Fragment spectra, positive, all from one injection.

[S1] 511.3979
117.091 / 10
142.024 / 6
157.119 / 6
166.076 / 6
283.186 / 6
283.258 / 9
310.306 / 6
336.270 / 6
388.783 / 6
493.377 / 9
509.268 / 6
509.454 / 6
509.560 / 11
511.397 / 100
Best ion formula, uncertain: C28H56NaO6+. A better scan would help confirm this. Observed at 8.8 min.

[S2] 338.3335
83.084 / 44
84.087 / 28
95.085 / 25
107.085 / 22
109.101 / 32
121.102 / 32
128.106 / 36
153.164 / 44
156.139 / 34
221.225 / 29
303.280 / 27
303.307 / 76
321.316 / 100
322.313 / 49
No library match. Formula: undetermined. Small ions: 121.102 C9H13+, 109.101 C8H13+, 107.085 C8H11+, 95.085 C7H11+. Observed at 8.5 min.

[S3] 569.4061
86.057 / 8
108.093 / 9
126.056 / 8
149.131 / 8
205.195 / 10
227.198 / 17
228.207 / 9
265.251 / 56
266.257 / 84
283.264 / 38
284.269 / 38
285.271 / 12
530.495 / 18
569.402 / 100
Best ion formula, uncertain: C30H58NaO8+. A better scan would help confirm this. Observed at 8.6 min.
Assigned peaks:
569.402 C30H58NaO8+ (precursor)
283.264 C18H35O2+
205.195 C15H25+
149.131 C11H17+

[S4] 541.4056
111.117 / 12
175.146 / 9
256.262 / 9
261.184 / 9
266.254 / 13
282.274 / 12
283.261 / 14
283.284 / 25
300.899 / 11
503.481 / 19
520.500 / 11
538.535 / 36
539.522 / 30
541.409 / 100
Best ion formula, uncertain: C29H58NaO7+. This ion alone may not settle the call. Some main peaks are unassigned, so the spectrum may be mixed. Observed at 8.7 min.

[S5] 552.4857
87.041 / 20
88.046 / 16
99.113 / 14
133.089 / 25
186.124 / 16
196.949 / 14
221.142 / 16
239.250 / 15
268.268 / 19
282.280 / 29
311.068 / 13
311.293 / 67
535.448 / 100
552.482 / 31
Best ion formula, uncertain: C30H66NO7+. A better scan would help confirm this. Observed at 8.6 min.

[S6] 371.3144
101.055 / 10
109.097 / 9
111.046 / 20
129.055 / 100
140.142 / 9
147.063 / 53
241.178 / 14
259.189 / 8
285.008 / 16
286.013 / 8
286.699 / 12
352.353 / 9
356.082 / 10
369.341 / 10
Composition C22H43O4+; not identified further. A better scan would help confirm this. Observed at 8.4 min.
Assigned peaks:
259.189 C14H27O4+
241.178 C14H25O3+
129.055 C6H9O3+

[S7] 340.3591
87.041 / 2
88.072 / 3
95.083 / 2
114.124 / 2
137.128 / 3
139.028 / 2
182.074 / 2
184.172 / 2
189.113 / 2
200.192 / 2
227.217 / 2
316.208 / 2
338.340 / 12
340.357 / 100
Best ion formula, uncertain: C22H46NO+. A better scan would help confirm this. Observed at 8.7 min.

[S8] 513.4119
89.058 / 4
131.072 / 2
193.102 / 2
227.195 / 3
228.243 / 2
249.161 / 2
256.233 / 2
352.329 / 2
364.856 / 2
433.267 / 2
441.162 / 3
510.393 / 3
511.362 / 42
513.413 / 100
Best ion formula, uncertain: C28H58NaO6+. This ion alone may not settle the call. Observed at 8.6 min.

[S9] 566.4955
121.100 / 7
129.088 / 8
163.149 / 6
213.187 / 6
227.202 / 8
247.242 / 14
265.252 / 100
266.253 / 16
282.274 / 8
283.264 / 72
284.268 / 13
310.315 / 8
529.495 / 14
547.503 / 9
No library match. Tentative formulas, best first: C38H64NO2+, score 0.28. Observed at 8.7 min.

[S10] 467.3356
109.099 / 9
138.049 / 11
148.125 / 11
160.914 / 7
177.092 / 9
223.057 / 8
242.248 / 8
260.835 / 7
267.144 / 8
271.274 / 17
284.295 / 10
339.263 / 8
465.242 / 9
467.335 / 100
Best ion formula, uncertain: C27H47O6+. A better scan would help confirm this. Observed at 8.6 min.

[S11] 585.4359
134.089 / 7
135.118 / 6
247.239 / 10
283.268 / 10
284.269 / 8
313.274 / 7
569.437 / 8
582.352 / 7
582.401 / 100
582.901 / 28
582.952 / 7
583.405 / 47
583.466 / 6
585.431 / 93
Best ion formula, uncertain: C33H61O8+. A better scan would help confirm this. Some main peaks are unassigned, so the spectrum may be mixed. Observed at 8.6 min.

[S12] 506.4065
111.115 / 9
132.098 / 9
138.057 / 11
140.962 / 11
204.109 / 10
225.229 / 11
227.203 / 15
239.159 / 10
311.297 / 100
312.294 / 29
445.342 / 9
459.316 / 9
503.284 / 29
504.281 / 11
Best ion formula, uncertain: C27H56NO7+. A better scan would help confirm this. Observed at 8.6 min.

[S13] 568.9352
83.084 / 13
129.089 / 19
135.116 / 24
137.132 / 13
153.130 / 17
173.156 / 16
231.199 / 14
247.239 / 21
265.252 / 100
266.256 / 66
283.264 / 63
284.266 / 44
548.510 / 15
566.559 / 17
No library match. Formula: undetermined. Small ions: 137.132 C10H17+, 135.116 C10H15+, 83.084 C6H11+. Observed at 8.7 min.

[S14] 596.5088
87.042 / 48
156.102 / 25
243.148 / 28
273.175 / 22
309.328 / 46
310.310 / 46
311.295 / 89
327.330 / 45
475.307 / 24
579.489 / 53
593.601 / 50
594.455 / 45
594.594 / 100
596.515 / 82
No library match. Formula: undetermined. Small ions: 156.102 C8H14NO2+. Observed at 8.6 min.

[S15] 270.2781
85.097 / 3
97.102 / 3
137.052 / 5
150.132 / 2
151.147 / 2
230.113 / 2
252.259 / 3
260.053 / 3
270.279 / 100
Best ion formula, uncertain: C17H36NO+. A better scan would help confirm this. Observed at 8.2 min.

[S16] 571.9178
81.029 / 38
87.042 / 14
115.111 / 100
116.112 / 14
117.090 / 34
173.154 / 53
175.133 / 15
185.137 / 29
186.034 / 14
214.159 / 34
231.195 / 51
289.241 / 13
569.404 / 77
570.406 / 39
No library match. Formula: undetermined. Small ions: 173.154 C10H21O2+. Observed at 8.7 min.

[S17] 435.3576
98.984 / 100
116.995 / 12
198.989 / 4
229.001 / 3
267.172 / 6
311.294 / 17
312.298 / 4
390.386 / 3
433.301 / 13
Best ion formula, uncertain: C24H52O4P+. Observed at 8.4 min.
Assigned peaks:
267.172 C12H28O4P+
98.984 H4O4P+
Chance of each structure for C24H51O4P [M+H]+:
21% didodecyl hydrogen phosphate, CCCCCCCCCCCCOP(=O)(O)OCCCCCCCCCCCC
5% bis(2-butyloctyl) hydrogen phosphate, CCCCCCC(CCCC)COP(=O)(O)OCC(CCCC)CCCCCC
4% Tris(2-ethylhexyl)phosphate, CCCCC(CC)COP(=O)(OCC(CC)CCCC)OCC(CC)CCCC
70% none of these

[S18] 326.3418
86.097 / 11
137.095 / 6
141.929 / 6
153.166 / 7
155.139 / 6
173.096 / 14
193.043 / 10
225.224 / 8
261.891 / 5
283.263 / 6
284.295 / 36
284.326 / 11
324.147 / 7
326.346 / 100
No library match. Tentative formulas, best first: C21H44NO+, score 0.68. If right, neutral C21H43NO, [M+H]+. If C21H44NO+: fragments: 284.295 C18H38NO+, 86.097 C5H12N+. Precursor loses C3H6 to 284.295. Observed at 8.5 min.

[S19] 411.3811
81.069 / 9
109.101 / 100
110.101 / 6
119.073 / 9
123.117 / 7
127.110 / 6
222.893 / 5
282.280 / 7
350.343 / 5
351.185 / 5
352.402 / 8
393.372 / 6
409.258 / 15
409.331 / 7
Best ion formula, uncertain: C26H51O3+. A better scan would help confirm this. Observed at 8.5 min.
Assigned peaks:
393.372 C26H49O2+ (loss of H2O)
123.117 C9H15+
109.101 C8H13+
81.069 C6H9+
Chance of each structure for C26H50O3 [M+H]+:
13% 4-(oxolan-2-yl)butan-2-yl octadecanoate, CCCCCCCCCCCCCCCCCC(=O)OC(C)CCC1CCCO1
4% 6-(oxiran-2-yl)hexyl octadecanoate, CCCCCCCCCCCCCCCCCC(=O)OCCCCCCC1CO1
83% none of these

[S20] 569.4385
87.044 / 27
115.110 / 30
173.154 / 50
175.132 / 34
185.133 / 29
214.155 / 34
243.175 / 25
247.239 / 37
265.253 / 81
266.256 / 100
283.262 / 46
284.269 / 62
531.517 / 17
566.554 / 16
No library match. Formula: undetermined. Small ions: 173.154 C10H21O2+, 87.044 C4H7O2+. Observed at 8.7 min.

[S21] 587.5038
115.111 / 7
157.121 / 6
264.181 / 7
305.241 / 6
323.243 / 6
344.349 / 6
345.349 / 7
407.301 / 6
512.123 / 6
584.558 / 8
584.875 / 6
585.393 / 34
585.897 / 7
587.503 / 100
Best ion formula, uncertain: C36H68NaO4+. This ion alone may not settle the call. Observed at 8.6 min.

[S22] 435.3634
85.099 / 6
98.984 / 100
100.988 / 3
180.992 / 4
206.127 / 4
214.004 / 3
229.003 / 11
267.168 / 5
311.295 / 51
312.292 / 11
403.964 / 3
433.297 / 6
Best ion formula, uncertain: C24H52O4P+. Observed at 8.3 min.
Assigned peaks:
98.984 H4O4P+
Chance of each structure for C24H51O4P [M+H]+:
49% didodecyl hydrogen phosphate, CCCCCCCCCCCCOP(=O)(O)OCCCCCCCCCCCC
51% none of these

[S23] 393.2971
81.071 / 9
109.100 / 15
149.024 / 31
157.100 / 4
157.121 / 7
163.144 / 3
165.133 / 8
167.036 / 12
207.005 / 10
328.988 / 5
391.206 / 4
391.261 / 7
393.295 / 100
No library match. Formula: undetermined. Small ions: 157.100 C12H13+, 109.100 C8H13+. Observed at 8.5 min.

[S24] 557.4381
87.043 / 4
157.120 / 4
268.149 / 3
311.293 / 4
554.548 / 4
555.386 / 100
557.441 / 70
Best ion formula, uncertain: C30H62NaO7+. This ion alone may not settle the call. Observed at 8.6 min.

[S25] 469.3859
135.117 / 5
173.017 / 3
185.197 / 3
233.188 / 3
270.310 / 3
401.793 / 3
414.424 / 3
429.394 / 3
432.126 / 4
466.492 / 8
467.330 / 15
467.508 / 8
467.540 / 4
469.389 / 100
Best ion formula, uncertain: C26H54NaO5+. This ion alone may not settle the call. Observed at 8.6 min.

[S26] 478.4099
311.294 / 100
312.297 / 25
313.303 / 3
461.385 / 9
Composition C26H56NO6+; not identified further. Some main peaks are unassigned, so the spectrum may be mixed. Observed at 8.3 min.

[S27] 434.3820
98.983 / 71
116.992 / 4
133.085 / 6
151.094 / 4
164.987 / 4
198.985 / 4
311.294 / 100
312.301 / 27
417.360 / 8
Composition C24H52NO5+; not identified further. Some main peaks are unassigned, so the spectrum may be mixed. Observed at 8.3 min.

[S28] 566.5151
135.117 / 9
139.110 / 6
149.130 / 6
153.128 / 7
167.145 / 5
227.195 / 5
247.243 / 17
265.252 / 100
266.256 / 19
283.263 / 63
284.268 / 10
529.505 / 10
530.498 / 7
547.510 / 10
Likely formula C35H64O4 ([M+NH4]+, ion C35H68NO4+). Likely class: Fatty Acyls. Observed at 8.6 min.
Assigned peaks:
283.263 C18H35O2+
265.252 C18H33O+
247.243 C18H31+
135.117 C10H15+
Chance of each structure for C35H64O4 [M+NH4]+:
20% 9-nonanoyloxyhexacosa-15,18-dienoic acid, CCCCCCCC=CCC=CCCCCCC(CCCCCCCC(=O)O)OC(=O)CCCCCCCC
16% 9-undecanoyloxytetracosa-13,16-dienoic acid, CCCCCCCC=CCC=CCCCC(CCCCCCCC(=O)O)OC(=O)CCCCCCCCCC
64% none of these

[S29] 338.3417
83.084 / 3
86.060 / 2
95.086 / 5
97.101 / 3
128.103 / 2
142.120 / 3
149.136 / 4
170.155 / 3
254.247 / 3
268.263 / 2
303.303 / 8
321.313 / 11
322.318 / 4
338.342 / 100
A weak lead: FA 22:1 amide, C22H43NO, [M+H]+. A better scan would help confirm this. Observed at 8.4 min.
Assigned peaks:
338.342 C22H44NO+ (precursor)
321.313 C22H41O+ (loss of NH3)
303.303 C22H39+ (loss of H2O + NH3)
268.263 C17H34NO+ (loss of C5H10)
254.247 C16H32NO+ (loss of C6H12)
97.101 C7H13+
95.086 C7H11+
86.060 C4H8NO+

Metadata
Organism: Homo sapiens
Instrument: maXis
Study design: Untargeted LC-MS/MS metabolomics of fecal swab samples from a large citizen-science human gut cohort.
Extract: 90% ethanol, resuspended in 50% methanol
Material: feces
Project: AmericanGut3K dataset
Accession: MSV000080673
